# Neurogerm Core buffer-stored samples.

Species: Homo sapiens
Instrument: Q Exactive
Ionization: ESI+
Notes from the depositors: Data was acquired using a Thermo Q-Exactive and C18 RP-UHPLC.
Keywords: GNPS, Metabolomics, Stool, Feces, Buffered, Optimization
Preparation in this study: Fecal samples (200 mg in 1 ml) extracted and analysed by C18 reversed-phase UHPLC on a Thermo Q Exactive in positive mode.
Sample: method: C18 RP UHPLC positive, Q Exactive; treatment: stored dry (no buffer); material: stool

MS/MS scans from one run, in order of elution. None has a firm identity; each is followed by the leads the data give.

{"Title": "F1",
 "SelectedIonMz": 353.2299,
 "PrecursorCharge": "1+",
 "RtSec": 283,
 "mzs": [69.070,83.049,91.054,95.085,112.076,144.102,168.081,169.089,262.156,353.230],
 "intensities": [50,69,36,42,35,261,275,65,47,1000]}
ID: By mass alone: 144.102 C7H14NO2+, 112.076 C6H10NO+, 95.085 C7H11+, 91.054 C7H7+, 83.049 C5H7O+, 69.070 C5H9+.

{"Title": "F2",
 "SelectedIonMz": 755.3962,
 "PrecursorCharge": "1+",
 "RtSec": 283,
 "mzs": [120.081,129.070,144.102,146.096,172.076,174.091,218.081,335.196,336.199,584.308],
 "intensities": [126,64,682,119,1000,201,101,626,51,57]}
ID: By mass alone: 146.096 C10H12N+, 144.102 C7H14NO2+, 129.070 C10H9+, 120.081 C8H10N+.

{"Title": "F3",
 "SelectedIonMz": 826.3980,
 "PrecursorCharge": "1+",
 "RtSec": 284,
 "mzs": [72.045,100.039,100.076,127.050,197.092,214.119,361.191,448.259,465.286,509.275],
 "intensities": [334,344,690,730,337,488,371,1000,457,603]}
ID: By mass alone: 127.050 C5H7N2O2+, 100.076 C5H10NO+, 100.039 C4H6NO2+, 72.045 C3H6NO+.

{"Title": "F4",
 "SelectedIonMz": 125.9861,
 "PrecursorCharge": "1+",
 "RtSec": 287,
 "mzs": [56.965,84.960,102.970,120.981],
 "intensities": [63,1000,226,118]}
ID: Reads as calcium adduct ion (CaC3H4NO2+). Estimated probability 0.65.

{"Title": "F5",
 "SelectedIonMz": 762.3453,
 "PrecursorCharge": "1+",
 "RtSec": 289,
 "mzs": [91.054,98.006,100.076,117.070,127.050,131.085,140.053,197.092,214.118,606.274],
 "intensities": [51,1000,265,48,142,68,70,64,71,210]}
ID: Likely formula C39H51N7O5S2 ([M+H]+, ion C39H52N7O5S2+). Estimated probability 0.99.
Peaks:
  91.054: C7H7+
  98.006: C4H4NS+
  100.076: C5H10NO+
  117.070: C9H9+
  127.050: C5H7N2O2+
  131.085: C10H11+
  140.053: C7H10NS+
  197.092: C9H13N2O3+
  214.118: C9H16N3O3+
Structure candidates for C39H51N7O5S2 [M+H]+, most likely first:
  CCc1nc(CN(C)C(=O)NC(CCN2CCOCC2)C(=O)NC(CCC(Cc2ccccc2)NC(=O)OCc2cncs2)Cc2ccccc2)cs1 (in silico) (7%)
  CC(C)c1nc(CNC(=O)NC(CCN2CCOCC2)C(=O)NC(CCC(Cc2ccccc2)NC(=O)OCc2cncs2)Cc2ccccc2)cs1 (in silico) (5%)
  not listed (88%)

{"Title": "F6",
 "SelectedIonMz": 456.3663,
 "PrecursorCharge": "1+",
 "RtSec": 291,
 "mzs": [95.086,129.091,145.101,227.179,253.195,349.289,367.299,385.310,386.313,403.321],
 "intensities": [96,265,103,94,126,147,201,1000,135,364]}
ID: [M+NH4]+ of C26H46O5; a weak lead is CC(O)C(O)CCC(C)C1CCC2C3C(O)CC4CC(O)CCC4(C)C3CC(O)C12C or something close to it. Estimated probability 0.52.
Peaks:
  95.086: C7H11+
  129.091: C7H13O2+
  145.101: C11H13+
  227.179: C17H23+
  367.299: C26H39O+ (loss of H11NO4)
  385.310: C26H41O2+ (loss of H9NO3)
  403.321: C26H43O3+ (loss of 2 H2O + NH3)
Structure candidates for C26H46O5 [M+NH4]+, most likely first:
  CC(O)C(O)CCC(C)C1CCC2C3C(O)CC4CC(O)CCC4(C)C3CC(O)C12C (22%)
  CC(CCC(O)CCO)C1CCC2C3C(O)CC4CC(O)CCC4(C)C3CC(O)C12C (13%)
  not listed (65%)

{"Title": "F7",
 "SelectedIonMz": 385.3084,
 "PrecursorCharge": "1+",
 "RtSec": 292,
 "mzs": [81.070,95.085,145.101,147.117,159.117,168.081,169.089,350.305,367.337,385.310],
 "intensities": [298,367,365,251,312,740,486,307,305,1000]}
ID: Composition C26H41O2+; not identified further. Class: Steroids and steroid derivatives. Estimated probability 1.00.
Peaks:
  81.070: C6H9+
  95.085: C7H11+
  145.101: C11H13+
  147.117: C11H15+
  159.117: C12H15+
  385.310: C26H41O2+ (precursor)

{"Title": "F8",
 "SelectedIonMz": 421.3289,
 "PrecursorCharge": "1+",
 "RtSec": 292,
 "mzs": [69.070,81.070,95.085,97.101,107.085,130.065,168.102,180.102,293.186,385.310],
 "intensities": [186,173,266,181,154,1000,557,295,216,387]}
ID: Ion formula probably C26H45O4+. Some main peaks are unassigned, so the spectrum may be mixed.

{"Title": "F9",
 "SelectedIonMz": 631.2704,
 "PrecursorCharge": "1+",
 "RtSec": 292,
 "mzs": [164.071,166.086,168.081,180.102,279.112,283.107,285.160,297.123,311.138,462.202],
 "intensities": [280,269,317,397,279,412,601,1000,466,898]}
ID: Unknown.

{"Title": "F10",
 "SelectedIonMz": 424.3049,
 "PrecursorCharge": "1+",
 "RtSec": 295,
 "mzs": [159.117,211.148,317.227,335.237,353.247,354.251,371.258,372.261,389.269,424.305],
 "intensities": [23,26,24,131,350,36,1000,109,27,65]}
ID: [M+NH4]+ of C24H38O5; probably 3-Dehydrocholic acid, CC(CCC(=O)O)C1CCC2C3C(O)CC4CC(=O)CCC4(C)C3CC(O)C12C or a near isomer. Estimated probability 0.88.
Peaks:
  335.237: C24H31O+ (loss of H11NO4)
  353.247: C24H33O2+ (loss of H9NO3)
  371.258: C24H35O3+ (loss of 2 H2O + NH3)
  424.305: C24H42NO5+ (precursor)
Structure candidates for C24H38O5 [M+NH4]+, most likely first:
  3-Dehydrocholic acid, CC(CCC(=O)O)C1CCC2C3C(O)CC4CC(=O)CCC4(C)C3CC(O)C12C (39%)
  not listed (61%)

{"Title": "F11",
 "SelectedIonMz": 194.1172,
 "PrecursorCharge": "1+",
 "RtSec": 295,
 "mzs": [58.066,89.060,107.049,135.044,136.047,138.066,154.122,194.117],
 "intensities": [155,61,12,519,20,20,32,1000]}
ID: [M]+ of C11H16NO2; best candidate, uncertain: (4-carboxyphenyl)methyl-trimethylazanium, C[N+](C)(C)Cc1ccc(C(=O)O)cc1. Estimated probability 0.56.
Peaks:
  58.066: C3H8N+
  135.044: C8H7O2+ (loss of C3H9N)
  194.117: C11H16NO2+ (precursor)
Structure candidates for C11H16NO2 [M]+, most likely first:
  (4-carboxyphenyl)methyl-trimethylazanium, C[N+](C)(C)Cc1ccc(C(=O)O)cc1 (56%)
  (3-carboxyphenyl)methyl-trimethylazanium, C[N+](C)(C)Cc1cccc(C(=O)O)c1 (6%)
  not listed (38%)

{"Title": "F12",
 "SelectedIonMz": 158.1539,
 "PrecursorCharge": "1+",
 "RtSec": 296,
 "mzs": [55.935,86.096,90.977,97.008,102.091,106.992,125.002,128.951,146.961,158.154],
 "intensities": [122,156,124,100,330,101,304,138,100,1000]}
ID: Likely formula C9H19NO ([M+H]+, ion C9H20NO+).

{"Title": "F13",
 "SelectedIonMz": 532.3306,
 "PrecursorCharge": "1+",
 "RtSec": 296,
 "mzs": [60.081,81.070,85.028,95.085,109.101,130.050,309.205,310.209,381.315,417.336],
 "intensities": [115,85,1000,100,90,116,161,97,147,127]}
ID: Ion formula probably C27H50NO7S+. A better scan would help confirm this. Estimated probability 0.71.
Peaks:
  81.070: C6H9+
  85.028: C4H5O2+
  95.085: C7H11+
  109.101: C8H13+
  309.205: C18H29O4+
Structure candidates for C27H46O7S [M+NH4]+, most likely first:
  eurysterol A sulfonic acid, CC(C)CCCC(C)C1CCC2C1(C)CCC1C23CC(O)C2(O)CC(OS(=O)(=O)O)CCC12CO3 (12%)
  CC(CCC(=O)CCCS(=O)(=O)O)C1CCC2C3C(O)CC4CC(O)CCC4(C)C3CC(O)C12C (4%)
  not listed (84%)

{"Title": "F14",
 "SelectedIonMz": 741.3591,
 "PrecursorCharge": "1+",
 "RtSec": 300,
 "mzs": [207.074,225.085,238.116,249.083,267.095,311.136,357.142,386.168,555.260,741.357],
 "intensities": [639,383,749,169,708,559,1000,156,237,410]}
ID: Candidate ion formulas, none certain: C39H53N2O12+ (score 0.43, explains 100%).

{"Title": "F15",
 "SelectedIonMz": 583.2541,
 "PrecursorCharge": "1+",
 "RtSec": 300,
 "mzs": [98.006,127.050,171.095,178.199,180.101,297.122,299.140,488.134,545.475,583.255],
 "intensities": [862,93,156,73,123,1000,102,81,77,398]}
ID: Ion formula probably C33H35N4O6+. Estimated probability 0.70.
Peaks:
  127.050: C5H7N2O2+
  180.101: C10H14NO2+
  297.122: C17H17N2O3+
  299.140: C17H19N2O3+
  583.255: C33H35N4O6+ (precursor)
